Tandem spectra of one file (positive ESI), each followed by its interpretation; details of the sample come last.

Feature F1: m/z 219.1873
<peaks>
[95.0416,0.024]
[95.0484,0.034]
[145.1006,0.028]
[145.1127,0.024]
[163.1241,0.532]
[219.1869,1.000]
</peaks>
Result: Likely formula C12H27OP ([M+H]+, ion C12H28OP+). Eluted at 13.1 min.
Fragment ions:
163.1241 = C8H20OP+ (loss of C4H8)
219.1869 = C12H28OP+ (precursor)
Possible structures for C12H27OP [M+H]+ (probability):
Tributylphosphine oxide, CCCCP(=O)(CCCC)CCCC 12%
other 88%

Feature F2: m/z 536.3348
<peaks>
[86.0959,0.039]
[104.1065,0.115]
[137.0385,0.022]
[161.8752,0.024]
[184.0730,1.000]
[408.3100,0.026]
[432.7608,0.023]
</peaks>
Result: Likely formula C26H50NO8P ([M+H]+, ion C26H51NO8P+). Likely class: Glycerophospholipids. Eluted at 13.2 min.
Fragment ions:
104.1065 = C5H14NO+
184.0730 = C5H15NO4P+

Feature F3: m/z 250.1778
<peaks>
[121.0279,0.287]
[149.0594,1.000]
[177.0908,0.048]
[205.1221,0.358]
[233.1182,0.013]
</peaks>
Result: Ion formula C13H25NNaO2+; adduct and structure open. Another ion of the same compound would help confirm this. Much of the strong signal is not assigned to this ion. Eluted at 12.9 min.

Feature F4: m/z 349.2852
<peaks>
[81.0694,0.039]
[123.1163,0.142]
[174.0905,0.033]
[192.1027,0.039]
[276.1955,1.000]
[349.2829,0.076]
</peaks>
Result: Likely formula C21H36N2O2 ([M+H]+, ion C21H37N2O2+). Eluted at 12.6 min.
Fragment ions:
123.1163 = C9H15+
276.1955 = C17H26NO2+ (loss of C4H11N)
349.2829 = C21H37N2O2+ (precursor)
Possible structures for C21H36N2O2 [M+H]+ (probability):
CCCCCCC=CC1CC(=O)N(C2CC(C)(C)NC(C)(C)C2)C1=O 19%
CC1(C)CC(NC(=O)CC23CC4CC(CC(O)(C4)C2)C3)CC(C)(C)N1 (in silico) 7%
other 74%

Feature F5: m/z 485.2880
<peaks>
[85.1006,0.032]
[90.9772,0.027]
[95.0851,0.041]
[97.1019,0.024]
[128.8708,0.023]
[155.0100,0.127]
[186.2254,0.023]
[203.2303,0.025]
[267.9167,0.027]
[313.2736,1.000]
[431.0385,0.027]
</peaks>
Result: Tentatively the lipid LPG 16:0 (C22H45O9P, [M+H]+). Eluted at 13.4 min.

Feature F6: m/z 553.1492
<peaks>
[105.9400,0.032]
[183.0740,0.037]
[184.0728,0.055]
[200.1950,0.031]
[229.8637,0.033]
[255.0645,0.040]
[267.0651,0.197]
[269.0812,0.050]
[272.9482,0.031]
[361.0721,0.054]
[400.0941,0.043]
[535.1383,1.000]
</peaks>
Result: Tentative composition C32H25O9+. Eluted at 12.7 min.
Fragment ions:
267.0651 = C16H11O4+
535.1383 = C32H23O8+ (loss of H2O)

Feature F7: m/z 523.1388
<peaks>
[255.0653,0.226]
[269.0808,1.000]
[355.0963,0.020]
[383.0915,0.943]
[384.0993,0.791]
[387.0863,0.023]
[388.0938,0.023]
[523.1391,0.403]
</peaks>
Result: Tentative composition C31H23O8+. Eluted at 13.1 min.

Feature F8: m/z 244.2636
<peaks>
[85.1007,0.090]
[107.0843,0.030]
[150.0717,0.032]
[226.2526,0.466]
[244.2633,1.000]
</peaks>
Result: Likely formula C15H33NO ([M+H]+, ion C15H34NO+). Eluted at 12.9 min.
Fragment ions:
85.1007 = C6H13+
226.2526 = C15H32N+ (loss of H2O)
244.2633 = C15H34NO+ (precursor)

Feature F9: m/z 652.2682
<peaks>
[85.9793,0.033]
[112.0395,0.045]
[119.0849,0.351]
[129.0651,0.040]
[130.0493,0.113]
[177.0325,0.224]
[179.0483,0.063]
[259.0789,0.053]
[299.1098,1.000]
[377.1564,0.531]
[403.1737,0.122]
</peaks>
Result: Small ions: 130.0493 C5H8NO3+, 119.0849 C9H11+. Formula: undetermined. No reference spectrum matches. Eluted at 12.9 min.

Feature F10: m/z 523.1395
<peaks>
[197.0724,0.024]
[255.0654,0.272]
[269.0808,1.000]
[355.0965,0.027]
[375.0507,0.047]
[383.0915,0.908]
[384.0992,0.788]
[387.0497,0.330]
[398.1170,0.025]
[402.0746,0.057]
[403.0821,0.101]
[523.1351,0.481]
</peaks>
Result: Tentative composition C31H23O8+. Eluted at 12.7 min.

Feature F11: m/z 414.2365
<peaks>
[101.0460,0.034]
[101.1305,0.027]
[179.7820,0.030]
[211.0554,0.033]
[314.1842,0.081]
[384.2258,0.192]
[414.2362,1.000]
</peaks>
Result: Ion formula C21H33N3NaO4+; adduct and structure open. Another ion of the same compound would help confirm this. Eluted at 12.8 min.

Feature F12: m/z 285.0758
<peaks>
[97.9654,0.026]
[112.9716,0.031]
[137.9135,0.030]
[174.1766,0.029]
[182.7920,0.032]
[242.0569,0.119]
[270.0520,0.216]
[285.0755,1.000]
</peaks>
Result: Likely formula C16H12O5 ([M+H]+, ion C16H13O5+). Eluted at 13.6 min.
Fragment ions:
242.0569 = C14H10O4+•
270.0520 = C15H10O5+•
285.0755 = C16H13O5+ (precursor)
Possible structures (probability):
2-(3-hydroxy-4-methoxyphenyl)chromenylium-5,7-diol, COc1ccc(-c2ccc3c(O)cc(O)cc3[o+]2)cc1O as [M]+ 11%
2-(2,4-dihydroxyphenyl)-3-methoxychromen-7-one, COc1cc2ccc(=O)cc-2oc1-c1ccc(O)cc1O as [M+H]+ 5%
other 84%

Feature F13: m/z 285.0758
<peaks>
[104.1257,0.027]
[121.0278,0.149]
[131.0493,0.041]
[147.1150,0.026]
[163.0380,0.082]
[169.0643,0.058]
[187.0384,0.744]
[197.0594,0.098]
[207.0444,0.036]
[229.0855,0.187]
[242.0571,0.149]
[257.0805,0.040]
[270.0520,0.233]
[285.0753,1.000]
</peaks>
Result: Tentatively Genkwanin, COc1cc(O)c2c(=O)cc(-c3ccc(O)cc3)oc2c1 or a related isomer (C16H12O5, [M+H]+). Eluted at 12.6 min.
Fragment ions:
121.0278 = C7H5O2+
131.0493 = C9H7O+
163.0380 = C9H7O3+
169.0643 = C12H9O+
187.0384 = C11H7O3+ (loss of C5H6O2)
197.0594 = C13H9O2+ (loss of C3H4O3)
229.0855 = C14H13O3+ (loss of C2O2)
242.0571 = C14H10O4+•
257.0805 = C15H13O4+ (loss of CO)
270.0520 = C15H10O5+•
285.0753 = C16H13O5+ (precursor)
Possible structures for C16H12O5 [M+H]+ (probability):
Genkwanin, COc1cc(O)c2c(=O)cc(-c3ccc(O)cc3)oc2c1 38%
Prunetin, COc1cc(O)c2c(=O)c(-c3ccc(O)cc3)coc2c1 6%
other 56%

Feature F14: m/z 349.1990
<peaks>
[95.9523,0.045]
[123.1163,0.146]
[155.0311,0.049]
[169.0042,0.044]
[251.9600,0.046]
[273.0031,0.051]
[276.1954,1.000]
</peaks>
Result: Tentative composition C18H30NaO5+. Another ion of the same compound would help confirm this. Eluted at 12.7 min.

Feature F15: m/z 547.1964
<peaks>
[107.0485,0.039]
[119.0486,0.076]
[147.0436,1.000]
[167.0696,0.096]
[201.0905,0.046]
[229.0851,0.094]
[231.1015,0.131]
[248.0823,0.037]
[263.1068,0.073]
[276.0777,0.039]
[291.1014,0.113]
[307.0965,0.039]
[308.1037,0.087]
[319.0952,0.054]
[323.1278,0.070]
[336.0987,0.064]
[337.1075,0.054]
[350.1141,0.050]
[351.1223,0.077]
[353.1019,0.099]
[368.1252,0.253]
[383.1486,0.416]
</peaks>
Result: Likely formula C31H30O9 ([M+H]+, ion C31H31O9+). Eluted at 13.2 min.
Fragment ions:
119.0486 = C8H7O+
147.0436 = C9H7O2+
167.0696 = C9H11O3+
201.0905 = C13H13O2+
229.0851 = C14H13O3+
231.1015 = C14H15O3+
291.1014 = C19H15O3+
319.0952 = C20H15O4+
351.1223 = C21H19O5+

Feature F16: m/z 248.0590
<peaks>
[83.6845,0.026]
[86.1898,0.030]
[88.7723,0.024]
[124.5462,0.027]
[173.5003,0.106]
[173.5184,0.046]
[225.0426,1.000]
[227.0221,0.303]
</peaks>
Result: Reads as siloxane background ion. Eluted at 13.4 min.

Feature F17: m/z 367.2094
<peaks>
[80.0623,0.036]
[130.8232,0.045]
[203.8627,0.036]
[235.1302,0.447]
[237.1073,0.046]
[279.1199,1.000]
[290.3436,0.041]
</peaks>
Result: Tentative composition C18H32NaO6+. Eluted at 13.4 min.
Fragment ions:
235.1302 = C12H20NaO3+
279.1199 = C13H20NaO5+ (loss of C5H12O)

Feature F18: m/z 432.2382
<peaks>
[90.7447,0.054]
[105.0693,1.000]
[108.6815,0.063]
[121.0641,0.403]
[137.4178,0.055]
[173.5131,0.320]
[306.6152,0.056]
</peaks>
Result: Likely formula C24H30O6 ([M+NH4]+, ion C24H34NO6+). Eluted at 13.6 min.
Fragment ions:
105.0693 = C8H9+
121.0641 = C8H9O+

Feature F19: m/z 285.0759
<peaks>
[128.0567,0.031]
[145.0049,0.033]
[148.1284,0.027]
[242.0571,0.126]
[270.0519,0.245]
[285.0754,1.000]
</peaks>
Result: Likely formula C16H12O5 ([M+H]+, ion C16H13O5+). Eluted at 13.0 min.
Fragment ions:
242.0571 = C14H10O4+•
270.0519 = C15H10O5+•
285.0754 = C16H13O5+ (precursor)
Possible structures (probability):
2-(3-hydroxy-4-methoxyphenyl)chromenylium-5,7-diol, COc1ccc(-c2ccc3c(O)cc(O)cc3[o+]2)cc1O as [M]+ 12%
Obtusifolin, COc1c(O)c(C)cc2c1C(=O)c1c(O)cccc1C2=O as [M+H]+ 6%
other 82%

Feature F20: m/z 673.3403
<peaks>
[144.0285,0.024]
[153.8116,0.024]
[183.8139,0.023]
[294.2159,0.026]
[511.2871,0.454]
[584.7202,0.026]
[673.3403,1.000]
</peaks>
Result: Tentative composition C31H54NaO14+. This scan alone may not settle the call. Eluted at 13.6 min.

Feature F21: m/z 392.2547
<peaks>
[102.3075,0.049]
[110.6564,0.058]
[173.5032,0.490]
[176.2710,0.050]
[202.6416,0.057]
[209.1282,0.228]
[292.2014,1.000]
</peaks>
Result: Likely formula C21H33N3O4 ([M+H]+, ion C21H34N3O4+). Eluted at 12.8 min.
Fragment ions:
209.1282 = C11H17N2O2+
292.2014 = C16H26N3O2+

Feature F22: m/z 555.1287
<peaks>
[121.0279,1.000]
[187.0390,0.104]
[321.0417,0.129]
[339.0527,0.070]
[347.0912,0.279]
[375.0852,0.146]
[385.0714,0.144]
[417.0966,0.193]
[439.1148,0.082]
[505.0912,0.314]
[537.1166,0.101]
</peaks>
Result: Tentative composition C31H23O10+. Another ion of the same compound would help confirm this. Eluted at 13.3 min.
Fragment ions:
121.0279 = C7H5O2+
187.0390 = C11H7O3+
375.0852 = C22H15O6+
439.1148 = C27H19O6+
505.0912 = C30H17O8+ (loss of CH6O2)
537.1166 = C31H21O9+ (loss of H2O)

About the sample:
Instrument: Orbitrap Fusion
Method: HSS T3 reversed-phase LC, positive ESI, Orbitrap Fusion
Run type: pooled QC
Dataset: Sorghum Root Metabolomics
Repository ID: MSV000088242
